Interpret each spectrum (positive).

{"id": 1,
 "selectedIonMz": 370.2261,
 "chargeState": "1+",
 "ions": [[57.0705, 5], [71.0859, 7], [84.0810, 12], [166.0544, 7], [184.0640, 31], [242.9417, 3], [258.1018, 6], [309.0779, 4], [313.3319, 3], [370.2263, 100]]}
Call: Ion formula probably C16H36NO6S+. (p = 0.77). Elutes at 4.0 min.
Peak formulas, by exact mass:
370.2263 C16H36NO6S+ precursor
258.1018 C8H20NO6S+
184.0640 C5H14NO4S+
166.0544 C5H12NO3S+
84.0810 C5H10N+
71.0859 C5H11+
57.0705 C4H9+

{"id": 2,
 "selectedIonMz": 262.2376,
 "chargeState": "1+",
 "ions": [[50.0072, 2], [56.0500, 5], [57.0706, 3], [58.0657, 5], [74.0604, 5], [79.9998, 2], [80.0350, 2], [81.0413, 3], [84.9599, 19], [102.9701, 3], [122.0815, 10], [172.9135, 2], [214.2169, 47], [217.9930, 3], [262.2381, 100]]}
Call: Tentatively N,N-bis(2-hydroxyethyl)decan-1-amine oxide, CCCCCCCCCC[N+]([O-])(CCO)CCO or a related isomer (C14H31NO3, [M+H]+). (p = 0.60). Elutes at 4.3 min.
Peak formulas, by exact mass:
262.2381 C14H32NO3+ precursor
214.2169 C13H28NO+ (loss of CH4O2)
122.0815 C4H12NO3+
80.0350 CH6NO3+
74.0604 C3H8NO+
58.0657 C3H8N+
57.0706 C4H9+
56.0500 C3H6N+
Ranked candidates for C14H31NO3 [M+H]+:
N,N-bis(2-hydroxyethyl)decan-1-amine oxide, CCCCCCCCCC[N+]([O-])(CCO)CCO 0.60
something else 0.40

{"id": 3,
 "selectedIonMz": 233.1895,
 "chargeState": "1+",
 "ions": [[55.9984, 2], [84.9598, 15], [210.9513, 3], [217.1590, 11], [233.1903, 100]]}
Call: Ion formula probably C16H25O+. This scan alone may not settle the call. Elutes at 5.8 min.

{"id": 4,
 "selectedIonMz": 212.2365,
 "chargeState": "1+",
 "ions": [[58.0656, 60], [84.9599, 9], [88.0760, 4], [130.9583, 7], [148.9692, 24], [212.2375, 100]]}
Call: The ion is C14H30N+. This scan alone may not settle the call. (p = 0.93). Elutes at 6.0 min.
Peak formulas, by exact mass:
212.2375 C14H30N+ precursor
58.0656 C3H8N+

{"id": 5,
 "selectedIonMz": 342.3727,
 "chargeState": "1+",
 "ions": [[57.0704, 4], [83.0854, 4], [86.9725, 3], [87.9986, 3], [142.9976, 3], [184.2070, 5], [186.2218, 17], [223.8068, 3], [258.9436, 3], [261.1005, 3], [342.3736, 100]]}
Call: Ion formula probably C22H48NO+. (p = 0.84). Elutes at 6.5 min.
Peak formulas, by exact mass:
342.3736 C22H48NO+ precursor
186.2218 C12H28N+
184.2070 C12H26N+
83.0854 C6H11+
57.0704 C4H9+
Ranked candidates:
decyl-dimethyl-(nonoxymethyl)azanium, CCCCCCCCCC[N+](C)(C)COCCCCCCCCC as [M]+ 0.11
1-(hexylamino)hexadecan-2-ol, CCCCCCCCCCCCCCC(O)CNCCCCCC as [M+H]+ 0.06
tributyl(10-hydroxydecyl)azanium, CCCC[N+](CCCC)(CCCC)CCCCCCCCCCO as [M]+ 0.04
1-(dodecylamino)decan-2-ol, CCCCCCCCCCCCNCC(O)CCCCCCCC as [M+H]+ 0.03
something else 0.76

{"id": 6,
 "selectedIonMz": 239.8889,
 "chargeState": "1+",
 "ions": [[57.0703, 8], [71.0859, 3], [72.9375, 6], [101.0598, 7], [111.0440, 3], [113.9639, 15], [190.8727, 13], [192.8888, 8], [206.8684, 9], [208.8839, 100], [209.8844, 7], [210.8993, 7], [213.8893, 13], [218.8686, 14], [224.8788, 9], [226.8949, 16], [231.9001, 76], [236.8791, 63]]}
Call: Likely inorganic or metal-containing ion. (p = 0.80). Elutes at 9.1 min.

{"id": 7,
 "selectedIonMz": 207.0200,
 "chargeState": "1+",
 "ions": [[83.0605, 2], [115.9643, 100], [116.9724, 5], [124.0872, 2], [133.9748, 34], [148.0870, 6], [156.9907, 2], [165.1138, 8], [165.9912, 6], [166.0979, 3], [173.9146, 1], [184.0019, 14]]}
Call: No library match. No confident formula. Elutes at 10.2 min.

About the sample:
Mass spectrometer: Q Exactive
Method: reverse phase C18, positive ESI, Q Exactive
Run type: blank
Study: ABX 3D Mouse Plates 1-16
MassIVE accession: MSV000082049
